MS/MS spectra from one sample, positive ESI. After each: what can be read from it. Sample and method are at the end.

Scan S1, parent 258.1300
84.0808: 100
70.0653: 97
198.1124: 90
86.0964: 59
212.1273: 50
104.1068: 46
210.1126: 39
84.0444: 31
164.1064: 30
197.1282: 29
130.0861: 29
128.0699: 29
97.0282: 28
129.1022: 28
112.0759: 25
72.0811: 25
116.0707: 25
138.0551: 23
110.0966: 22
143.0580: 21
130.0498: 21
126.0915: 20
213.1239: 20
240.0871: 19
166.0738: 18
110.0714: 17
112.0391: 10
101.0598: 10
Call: Small ions: 130.0861 C6H12NO2+, 116.0707 C5H10NO2+, 104.1068 C5H14NO+, 101.0598 C5H9O2+, 86.0964 C5H12N+, 84.0808 C5H10N+, 72.0811 C4H10N+, 70.0653 C4H8N+. Often a marker: 104.1068 (choline), 86.0964 (leucine or isoleucine immonium), 84.0808 (lysine or pipecolate immonium); isomers are possible. Elutes at 0.4 min.

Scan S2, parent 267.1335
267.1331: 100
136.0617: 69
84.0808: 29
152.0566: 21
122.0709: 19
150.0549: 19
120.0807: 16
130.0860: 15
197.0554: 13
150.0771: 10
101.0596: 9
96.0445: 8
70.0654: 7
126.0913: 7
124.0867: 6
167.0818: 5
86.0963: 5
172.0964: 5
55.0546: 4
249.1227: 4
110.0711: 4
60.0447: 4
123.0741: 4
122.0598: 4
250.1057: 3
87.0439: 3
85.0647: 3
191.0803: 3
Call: Ion C13H19N2O4+, likely [M+H]+ of C13H18N2O4; structure open. A better scan would help confirm this. Elutes at 0.4 min.

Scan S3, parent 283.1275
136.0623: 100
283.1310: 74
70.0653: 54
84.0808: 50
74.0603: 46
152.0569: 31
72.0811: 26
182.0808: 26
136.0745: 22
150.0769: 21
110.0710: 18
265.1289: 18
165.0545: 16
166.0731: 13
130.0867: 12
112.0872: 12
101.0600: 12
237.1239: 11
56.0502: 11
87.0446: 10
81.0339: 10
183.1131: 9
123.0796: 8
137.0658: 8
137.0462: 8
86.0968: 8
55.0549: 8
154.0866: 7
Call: Small ions: 130.0867 C6H12NO2+, 101.0600 C5H9O2+, 84.0808 C5H10N+, 74.0603 C3H8NO+, 72.0811 C4H10N+, 70.0653 C4H8N+, 56.0502 C3H6N+. Often a marker: 84.0808 (lysine or pipecolate immonium), 70.0653 (proline immonium); isomers are possible. Ranked ion formulas (unconfirmed): C13H19N2O5+, score 0.51. The first would be C13H18N2O5 as [M+H]+. Elutes at 0.5 min.

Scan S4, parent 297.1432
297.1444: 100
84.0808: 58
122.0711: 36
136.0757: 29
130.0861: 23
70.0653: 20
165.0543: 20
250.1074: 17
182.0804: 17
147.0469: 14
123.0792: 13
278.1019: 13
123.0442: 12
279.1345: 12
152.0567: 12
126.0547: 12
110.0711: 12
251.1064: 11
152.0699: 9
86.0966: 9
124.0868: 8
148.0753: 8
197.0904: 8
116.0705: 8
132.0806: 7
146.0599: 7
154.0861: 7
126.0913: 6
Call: Best ion formula, uncertain: C14H21N2O5+. A better scan would help confirm this. Elutes at 0.5 min.

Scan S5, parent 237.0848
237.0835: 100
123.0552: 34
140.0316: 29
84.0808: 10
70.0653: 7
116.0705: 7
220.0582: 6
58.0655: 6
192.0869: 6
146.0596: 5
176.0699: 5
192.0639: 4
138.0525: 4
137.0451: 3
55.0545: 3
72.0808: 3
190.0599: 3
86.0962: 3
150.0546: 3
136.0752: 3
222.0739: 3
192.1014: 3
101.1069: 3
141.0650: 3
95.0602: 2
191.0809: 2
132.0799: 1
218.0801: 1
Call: Precursor loses NH3 to 220.0582, CH3NO to 192.0639. Best ion formula, uncertain: C9H14N2NaO4+. Elutes at 0.5 min.

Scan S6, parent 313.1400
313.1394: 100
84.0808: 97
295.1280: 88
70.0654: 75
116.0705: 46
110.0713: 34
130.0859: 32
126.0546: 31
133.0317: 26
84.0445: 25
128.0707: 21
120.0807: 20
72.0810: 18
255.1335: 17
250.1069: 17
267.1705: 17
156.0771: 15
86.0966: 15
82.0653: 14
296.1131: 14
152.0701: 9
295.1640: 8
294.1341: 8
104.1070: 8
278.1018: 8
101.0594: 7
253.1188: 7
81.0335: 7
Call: Precursor loses NH3 to 296.1131. Best ion formula, uncertain: C14H21N2O6+. Elutes at 0.5 min.
Candidates for C14H20N2O6 [M+H]+, with the chance of each: 12% O=C(O)CCC(=O)N1CCCC1C(=O)N1CCCC1C(=O)O (in silico); 88% something else

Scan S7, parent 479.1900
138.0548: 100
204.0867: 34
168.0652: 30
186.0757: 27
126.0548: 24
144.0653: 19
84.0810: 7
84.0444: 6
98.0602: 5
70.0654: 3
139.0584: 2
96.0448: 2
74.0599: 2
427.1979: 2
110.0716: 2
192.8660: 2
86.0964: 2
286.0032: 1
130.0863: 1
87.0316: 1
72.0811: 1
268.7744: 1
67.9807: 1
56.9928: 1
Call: Small ions: 144.0653 C6H10NO3+, 138.0548 C7H8NO2+, 126.0548 C6H8NO2+, 98.0602 C5H8NO+, 84.0810 C5H10N+, 84.0444 C4H6NO+. Elutes at 0.5 min.

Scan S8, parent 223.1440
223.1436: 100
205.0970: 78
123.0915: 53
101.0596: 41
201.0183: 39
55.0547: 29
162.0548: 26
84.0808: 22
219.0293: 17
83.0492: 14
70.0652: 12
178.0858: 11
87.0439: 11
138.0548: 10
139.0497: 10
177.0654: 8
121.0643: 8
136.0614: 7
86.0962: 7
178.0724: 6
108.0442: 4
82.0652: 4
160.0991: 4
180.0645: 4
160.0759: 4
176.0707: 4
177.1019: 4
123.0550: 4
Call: Precursor loses C2H7N to 178.0858. Best ion formula, uncertain: C12H19N2O2+. Elutes at 0.5 min.

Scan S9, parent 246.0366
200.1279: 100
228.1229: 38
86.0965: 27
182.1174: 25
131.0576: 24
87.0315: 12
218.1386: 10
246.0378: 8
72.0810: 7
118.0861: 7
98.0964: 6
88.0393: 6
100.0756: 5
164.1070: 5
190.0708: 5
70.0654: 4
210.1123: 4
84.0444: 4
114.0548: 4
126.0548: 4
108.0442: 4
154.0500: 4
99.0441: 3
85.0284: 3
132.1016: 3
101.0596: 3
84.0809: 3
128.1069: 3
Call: Small ions: 88.0393 C3H6NO2+. Elutes at 0.5 min.

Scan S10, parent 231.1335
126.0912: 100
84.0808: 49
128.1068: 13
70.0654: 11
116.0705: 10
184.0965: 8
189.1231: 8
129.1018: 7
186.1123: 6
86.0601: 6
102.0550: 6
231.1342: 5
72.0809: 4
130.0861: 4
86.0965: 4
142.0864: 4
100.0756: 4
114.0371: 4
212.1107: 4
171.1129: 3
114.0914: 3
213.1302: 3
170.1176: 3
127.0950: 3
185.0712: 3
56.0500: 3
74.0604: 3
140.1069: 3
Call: Fragment formulas: 128.1068 C7H14NO+, 126.0912 C7H12NO+, 84.0808 C5H10N+, 70.0654 C4H8N+. Likely N,N'-Diacetyl-lysine, CC(=O)NCCCCC(NC(C)=O)C(=O)O (C10H18N2O4, [M+H]+). Elutes at 0.5 min.
Candidates for C10H18N2O4 [M+H]+, with the chance of each: 72% N,N'-Diacetyl-lysine, CC(=O)NCCCCC(NC(C)=O)C(=O)O; 28% something else

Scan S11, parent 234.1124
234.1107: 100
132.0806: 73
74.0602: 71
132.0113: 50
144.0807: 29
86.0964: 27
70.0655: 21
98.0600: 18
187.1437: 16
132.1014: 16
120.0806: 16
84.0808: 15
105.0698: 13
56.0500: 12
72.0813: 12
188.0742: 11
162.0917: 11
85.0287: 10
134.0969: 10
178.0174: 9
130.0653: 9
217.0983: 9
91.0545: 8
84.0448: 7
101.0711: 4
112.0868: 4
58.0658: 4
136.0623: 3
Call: Precursor loses C5H7NO3 to 105.0698. Small ions: 144.0807 C10H10N+, 132.0806 C9H10N+, 120.0806 C8H10N+, 98.0600 C5H8NO+, 86.0964 C5H12N+, 84.0808 C5H10N+, 74.0602 C3H8NO+, 70.0655 C4H8N+. Often a marker: 120.0806 (phenylalanine immonium), 86.0964 (leucine or isoleucine immonium), 84.0808 (lysine or pipecolate immonium); isomers are possible. Elutes at 0.5 min.

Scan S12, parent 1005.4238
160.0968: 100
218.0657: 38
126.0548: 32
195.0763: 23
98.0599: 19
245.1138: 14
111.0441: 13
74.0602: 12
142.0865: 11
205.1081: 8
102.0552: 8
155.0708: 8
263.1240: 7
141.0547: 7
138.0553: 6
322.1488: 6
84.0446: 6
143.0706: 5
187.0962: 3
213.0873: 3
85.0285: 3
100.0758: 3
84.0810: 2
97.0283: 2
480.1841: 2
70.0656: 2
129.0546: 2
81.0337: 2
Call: Small ions: 160.0968 C7H14NO3+, 155.0708 C8H11O3+, 142.0865 C7H12NO2+, 126.0548 C6H8NO2+, 111.0441 C6H7O2+, 102.0552 C4H8NO2+, 98.0599 C5H8NO+, 74.0602 C3H8NO+. Elutes at 0.5 min.

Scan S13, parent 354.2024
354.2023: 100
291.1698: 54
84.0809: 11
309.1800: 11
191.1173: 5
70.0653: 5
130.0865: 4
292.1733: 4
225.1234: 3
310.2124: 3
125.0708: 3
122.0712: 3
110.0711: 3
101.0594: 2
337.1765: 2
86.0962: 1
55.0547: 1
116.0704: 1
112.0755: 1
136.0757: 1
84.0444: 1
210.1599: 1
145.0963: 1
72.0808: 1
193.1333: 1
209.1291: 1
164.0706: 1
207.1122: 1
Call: Best ion formula, uncertain: C17H28N3O5+. Elutes at 0.5 min.

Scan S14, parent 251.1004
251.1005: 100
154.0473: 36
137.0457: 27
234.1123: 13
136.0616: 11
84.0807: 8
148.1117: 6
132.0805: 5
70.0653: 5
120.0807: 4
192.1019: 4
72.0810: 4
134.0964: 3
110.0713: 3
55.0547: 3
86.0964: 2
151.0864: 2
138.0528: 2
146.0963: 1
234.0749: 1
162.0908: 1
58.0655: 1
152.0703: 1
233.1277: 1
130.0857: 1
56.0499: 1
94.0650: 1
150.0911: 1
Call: Best ion formula, uncertain: C10H16N2NaO4+. Elutes at 0.5 min.

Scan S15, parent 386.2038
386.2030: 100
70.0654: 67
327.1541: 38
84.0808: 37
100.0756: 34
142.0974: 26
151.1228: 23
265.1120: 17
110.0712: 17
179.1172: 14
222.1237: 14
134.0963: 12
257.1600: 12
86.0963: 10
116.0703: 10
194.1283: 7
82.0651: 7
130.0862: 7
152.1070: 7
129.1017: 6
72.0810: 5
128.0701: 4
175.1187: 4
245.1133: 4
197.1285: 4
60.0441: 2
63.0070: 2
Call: Small ions: 151.1228 C9H15N2+, 142.0974 C6H12N3O+, 134.0963 C9H12N+, 110.0712 C5H8N3+, 100.0756 C5H10NO+, 86.0963 C5H12N+, 84.0808 C5H10N+, 70.0654 C4H8N+. Often a marker: 110.0712 (histidine immonium), 86.0963 (leucine or isoleucine immonium), 84.0808 (lysine or pipecolate immonium); isomers are possible. Elutes at 0.5 min.

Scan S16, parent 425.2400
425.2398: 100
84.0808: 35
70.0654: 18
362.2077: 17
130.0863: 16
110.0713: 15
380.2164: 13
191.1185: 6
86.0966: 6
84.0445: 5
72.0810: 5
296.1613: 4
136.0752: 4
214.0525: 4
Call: Best ion formula, uncertain: C20H33N4O6+. Another ion of the same compound would help confirm this. Elutes at 0.5 min.

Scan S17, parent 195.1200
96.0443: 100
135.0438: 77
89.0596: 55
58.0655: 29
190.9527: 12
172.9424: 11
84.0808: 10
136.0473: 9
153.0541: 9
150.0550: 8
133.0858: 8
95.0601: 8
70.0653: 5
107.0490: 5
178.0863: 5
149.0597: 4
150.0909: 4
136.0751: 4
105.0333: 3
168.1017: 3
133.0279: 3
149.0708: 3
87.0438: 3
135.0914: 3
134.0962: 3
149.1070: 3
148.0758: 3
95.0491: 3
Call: Best ion formula, uncertain: C11H16NO2+. The selected precursor is its M+1 isotope peak. Elutes at 0.6 min.

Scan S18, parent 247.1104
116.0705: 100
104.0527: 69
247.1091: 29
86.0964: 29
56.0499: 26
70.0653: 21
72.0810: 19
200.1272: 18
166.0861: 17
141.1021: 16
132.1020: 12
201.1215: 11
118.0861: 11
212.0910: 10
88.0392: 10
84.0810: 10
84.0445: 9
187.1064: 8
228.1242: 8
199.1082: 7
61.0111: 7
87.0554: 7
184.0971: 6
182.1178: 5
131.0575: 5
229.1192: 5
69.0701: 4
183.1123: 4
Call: Likely Methionylproline, CSCCC(N)C(=O)N1CCCC1C(=O)O or a close isomer (C10H18N2O3S, [M+H]+). Elutes at 0.6 min.
Candidates for C10H18N2O3S [M+H]+, with the chance of each: 70% Methionylproline, CSCCC(N)C(=O)N1CCCC1C(=O)O; 30% something else

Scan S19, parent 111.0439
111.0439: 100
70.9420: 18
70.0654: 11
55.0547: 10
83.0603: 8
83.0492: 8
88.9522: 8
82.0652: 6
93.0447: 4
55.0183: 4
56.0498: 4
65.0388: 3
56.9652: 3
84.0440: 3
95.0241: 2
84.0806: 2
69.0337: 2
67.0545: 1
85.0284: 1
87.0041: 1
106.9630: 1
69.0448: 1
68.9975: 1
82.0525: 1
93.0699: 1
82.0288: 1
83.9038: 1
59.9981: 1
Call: Precursor loses CO to 83.0492, CH2O2 to 65.0388. Small ions: 95.0241 C4H3N2O+, 85.0284 C4H5O2+, 83.0492 C5H7O+, 69.0337 C4H5O+, 67.0545 C5H7+, 65.0388 C5H5+, 55.0547 C4H7+, 55.0183 C3H3O+. Elutes at 0.6 min.

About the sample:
Organism: Mus musculus
Instrument: Q Exactive
Preparation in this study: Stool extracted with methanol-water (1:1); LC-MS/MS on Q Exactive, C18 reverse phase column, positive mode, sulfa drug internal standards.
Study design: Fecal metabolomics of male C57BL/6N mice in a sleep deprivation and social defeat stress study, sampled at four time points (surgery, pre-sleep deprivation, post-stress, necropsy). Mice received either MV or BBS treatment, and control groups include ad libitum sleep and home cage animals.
Material: stool
Sleep: ad libitum
Extract: methanol-water (1:1)
Method: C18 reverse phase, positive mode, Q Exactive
Treatment: BBS (control)
Strain: C57BL/6N
Time: pre sleep deprivation
Latitude and longitude as deposited: 42.06 N, 87.67 W
Study: ONR Primary - Stool
